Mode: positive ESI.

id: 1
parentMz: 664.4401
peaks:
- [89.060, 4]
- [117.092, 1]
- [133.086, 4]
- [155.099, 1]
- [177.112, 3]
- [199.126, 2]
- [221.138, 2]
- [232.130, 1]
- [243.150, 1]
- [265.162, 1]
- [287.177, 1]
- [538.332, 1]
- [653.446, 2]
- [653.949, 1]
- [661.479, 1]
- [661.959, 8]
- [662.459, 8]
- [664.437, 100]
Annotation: Fragments with one fitting formula: 133.086 C6H13O3+, 89.060 C4H9O2+. Often a marker: 133.086 (polyethylene glycol unit), 89.060 (polyethylene glycol unit); isomers are possible. Formula: undetermined. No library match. Retention 7.9 min.

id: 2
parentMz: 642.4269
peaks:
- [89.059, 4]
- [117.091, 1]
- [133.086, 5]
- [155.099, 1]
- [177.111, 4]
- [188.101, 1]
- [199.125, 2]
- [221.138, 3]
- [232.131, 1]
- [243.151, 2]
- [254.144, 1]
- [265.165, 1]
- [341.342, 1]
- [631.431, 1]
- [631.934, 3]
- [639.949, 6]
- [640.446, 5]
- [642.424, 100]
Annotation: Fragments with one fitting formula: 133.086 C6H13O3+, 117.091 C6H13O2+, 89.059 C4H9O2+. Often a marker: 133.086 (polyethylene glycol unit), 89.059 (polyethylene glycol unit); isomers are possible. Formula: undetermined. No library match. Retention 7.9 min.

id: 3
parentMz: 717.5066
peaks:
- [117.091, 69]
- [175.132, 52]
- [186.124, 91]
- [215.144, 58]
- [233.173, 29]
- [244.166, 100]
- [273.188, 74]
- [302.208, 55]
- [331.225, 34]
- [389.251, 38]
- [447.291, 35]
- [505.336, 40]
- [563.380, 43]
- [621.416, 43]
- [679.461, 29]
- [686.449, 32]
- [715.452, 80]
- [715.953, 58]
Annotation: Formula: undetermined. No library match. Retention 8.0 min.
